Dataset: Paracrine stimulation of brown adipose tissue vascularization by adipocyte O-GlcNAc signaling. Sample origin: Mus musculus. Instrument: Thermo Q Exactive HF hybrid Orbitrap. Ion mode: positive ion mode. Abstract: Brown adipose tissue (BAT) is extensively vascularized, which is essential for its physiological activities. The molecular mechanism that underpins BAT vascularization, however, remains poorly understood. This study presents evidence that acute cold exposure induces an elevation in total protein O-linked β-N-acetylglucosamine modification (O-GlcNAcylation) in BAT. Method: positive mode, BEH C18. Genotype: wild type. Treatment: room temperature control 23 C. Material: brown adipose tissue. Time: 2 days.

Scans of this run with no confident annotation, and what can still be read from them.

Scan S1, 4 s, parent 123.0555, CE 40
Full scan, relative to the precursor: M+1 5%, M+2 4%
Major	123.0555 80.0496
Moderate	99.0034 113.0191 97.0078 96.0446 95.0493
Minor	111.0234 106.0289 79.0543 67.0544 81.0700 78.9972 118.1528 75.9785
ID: [M+H]+ of C6H6N2O: Nicotinamide, NC(=O)c1cccnc1, or an isomer much like it.

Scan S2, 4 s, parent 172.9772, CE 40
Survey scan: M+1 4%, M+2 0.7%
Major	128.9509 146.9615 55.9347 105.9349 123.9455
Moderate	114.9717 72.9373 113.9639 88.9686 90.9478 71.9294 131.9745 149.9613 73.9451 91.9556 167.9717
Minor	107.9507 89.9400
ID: Reads as inorganic or metal-containing ion. Confidence 0.80.

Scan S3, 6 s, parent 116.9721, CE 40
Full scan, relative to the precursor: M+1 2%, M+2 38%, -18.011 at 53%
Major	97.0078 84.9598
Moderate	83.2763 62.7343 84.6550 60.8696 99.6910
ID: Reads as inorganic or metal-containing ion. This scan alone may not settle the call. Confidence 0.78.

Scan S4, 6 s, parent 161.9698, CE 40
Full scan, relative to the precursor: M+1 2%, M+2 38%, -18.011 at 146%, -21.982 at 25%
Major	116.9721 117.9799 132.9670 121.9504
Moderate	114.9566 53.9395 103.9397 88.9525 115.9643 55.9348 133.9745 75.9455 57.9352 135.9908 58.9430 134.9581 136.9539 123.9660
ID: Reads as inorganic or metal-containing ion. Confidence 0.80.

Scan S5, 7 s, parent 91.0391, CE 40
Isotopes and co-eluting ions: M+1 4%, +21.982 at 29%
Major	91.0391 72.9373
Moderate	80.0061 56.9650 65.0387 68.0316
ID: Ion formula probably C3H7O3+.

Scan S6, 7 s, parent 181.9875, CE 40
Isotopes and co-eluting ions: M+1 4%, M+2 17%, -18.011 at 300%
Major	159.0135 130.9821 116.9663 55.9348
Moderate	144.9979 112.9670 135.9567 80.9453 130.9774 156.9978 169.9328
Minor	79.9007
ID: Reads as inorganic or metal-containing ion. Confidence 0.80.

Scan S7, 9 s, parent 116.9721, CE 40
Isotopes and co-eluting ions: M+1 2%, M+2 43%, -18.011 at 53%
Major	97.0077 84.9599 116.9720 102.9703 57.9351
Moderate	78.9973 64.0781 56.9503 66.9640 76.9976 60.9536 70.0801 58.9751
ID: Reads as inorganic or metal-containing ion. This scan alone may not settle the call. Confidence 0.78.

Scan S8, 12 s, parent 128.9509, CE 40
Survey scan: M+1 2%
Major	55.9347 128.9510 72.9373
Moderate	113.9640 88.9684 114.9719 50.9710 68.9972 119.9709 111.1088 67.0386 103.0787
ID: Reads as inorganic or metal-containing ion. Confidence 0.80.

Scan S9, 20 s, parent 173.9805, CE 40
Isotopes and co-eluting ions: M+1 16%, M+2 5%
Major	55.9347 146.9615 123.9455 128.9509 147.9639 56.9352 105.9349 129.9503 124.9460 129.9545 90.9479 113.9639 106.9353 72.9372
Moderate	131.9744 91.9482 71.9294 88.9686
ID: Reads as inorganic or metal-containing ion. Confidence 0.80.

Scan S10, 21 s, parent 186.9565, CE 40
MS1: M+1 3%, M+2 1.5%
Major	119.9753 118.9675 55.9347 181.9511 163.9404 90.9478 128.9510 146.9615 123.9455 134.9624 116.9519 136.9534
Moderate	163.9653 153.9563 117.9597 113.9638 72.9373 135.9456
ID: Reads as inorganic or metal-containing ion. Confidence 0.80.

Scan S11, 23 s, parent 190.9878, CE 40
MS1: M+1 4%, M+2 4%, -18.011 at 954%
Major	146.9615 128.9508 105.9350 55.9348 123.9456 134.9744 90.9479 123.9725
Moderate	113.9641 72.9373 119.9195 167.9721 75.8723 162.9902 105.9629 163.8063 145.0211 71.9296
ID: Reads as inorganic or metal-containing ion. Confidence 0.80.

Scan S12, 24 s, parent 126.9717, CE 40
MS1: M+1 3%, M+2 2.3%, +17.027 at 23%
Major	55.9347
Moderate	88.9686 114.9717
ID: Reads as inorganic or metal-containing ion. Confidence 0.80.

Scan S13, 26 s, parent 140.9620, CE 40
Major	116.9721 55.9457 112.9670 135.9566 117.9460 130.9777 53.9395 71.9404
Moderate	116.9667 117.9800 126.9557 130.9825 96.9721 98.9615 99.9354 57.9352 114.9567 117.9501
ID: Reads as inorganic or metal-containing ion. Confidence 0.80. The spectrum may be mixed.

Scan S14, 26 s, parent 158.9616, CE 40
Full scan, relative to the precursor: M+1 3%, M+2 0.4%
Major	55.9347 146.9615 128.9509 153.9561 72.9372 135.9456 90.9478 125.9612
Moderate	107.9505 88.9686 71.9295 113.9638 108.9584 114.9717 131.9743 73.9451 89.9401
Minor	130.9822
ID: Reads as inorganic or metal-containing ion. Confidence 0.80.

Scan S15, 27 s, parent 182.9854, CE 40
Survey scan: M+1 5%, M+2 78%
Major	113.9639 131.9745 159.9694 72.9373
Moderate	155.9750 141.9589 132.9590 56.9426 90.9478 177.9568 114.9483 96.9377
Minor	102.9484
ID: Reads as inorganic or metal-containing ion. Confidence 0.80.

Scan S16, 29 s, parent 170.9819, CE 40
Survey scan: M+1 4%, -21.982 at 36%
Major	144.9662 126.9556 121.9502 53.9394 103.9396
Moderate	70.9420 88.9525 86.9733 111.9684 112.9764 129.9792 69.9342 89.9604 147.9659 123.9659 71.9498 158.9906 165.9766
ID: Reads as inorganic or metal-containing ion. Confidence 0.80.

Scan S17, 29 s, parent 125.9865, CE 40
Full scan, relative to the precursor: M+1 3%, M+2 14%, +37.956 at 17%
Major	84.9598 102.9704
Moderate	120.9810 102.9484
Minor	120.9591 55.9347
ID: Reads as calcium adduct ion (CaC3H4NO2+). Confidence 0.65.

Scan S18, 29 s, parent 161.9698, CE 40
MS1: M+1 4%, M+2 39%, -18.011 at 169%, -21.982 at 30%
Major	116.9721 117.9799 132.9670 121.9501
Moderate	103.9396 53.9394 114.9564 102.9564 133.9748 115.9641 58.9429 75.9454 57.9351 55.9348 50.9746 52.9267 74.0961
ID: Reads as inorganic or metal-containing ion. Confidence 0.80.

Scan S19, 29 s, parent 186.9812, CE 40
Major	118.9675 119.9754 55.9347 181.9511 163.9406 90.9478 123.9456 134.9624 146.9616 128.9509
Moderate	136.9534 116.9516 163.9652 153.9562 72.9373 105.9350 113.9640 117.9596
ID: Reads as inorganic or metal-containing ion. Confidence 0.80. The spectrum may be mixed.

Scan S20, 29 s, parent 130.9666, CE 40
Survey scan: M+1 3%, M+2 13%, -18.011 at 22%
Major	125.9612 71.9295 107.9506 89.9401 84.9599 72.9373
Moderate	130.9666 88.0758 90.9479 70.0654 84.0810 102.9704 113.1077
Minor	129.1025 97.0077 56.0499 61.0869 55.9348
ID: Reads as inorganic or metal-containing ion. Confidence 0.80.

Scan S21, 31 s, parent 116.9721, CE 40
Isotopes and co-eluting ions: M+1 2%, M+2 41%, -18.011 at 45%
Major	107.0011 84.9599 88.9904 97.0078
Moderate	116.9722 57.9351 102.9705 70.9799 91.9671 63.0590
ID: Reads as inorganic or metal-containing ion. This scan alone may not settle the call. Confidence 0.78.

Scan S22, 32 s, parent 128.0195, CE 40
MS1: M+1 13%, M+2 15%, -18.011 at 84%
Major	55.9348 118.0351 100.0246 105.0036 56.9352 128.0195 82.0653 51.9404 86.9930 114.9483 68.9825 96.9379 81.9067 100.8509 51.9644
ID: Reads as magnesium adduct ion (MgC3H6NO3+). Confidence 0.59.

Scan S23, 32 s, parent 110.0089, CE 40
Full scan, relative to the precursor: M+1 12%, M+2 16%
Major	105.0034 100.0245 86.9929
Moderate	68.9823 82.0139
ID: Reads as magnesium adduct ion (MgC3H4NO2+). Confidence 0.96.

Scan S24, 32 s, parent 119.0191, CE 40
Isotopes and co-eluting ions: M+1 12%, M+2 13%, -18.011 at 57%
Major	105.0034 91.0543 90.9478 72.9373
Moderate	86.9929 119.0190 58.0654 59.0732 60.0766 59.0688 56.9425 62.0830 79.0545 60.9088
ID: Reads as magnesium adduct ion (MgC2H7O4+). Confidence 0.75.

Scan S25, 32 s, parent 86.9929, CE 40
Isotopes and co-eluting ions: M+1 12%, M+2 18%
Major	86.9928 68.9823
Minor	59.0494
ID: Reads as inorganic or metal-containing ion. This scan alone may not settle the call. Confidence 0.78.
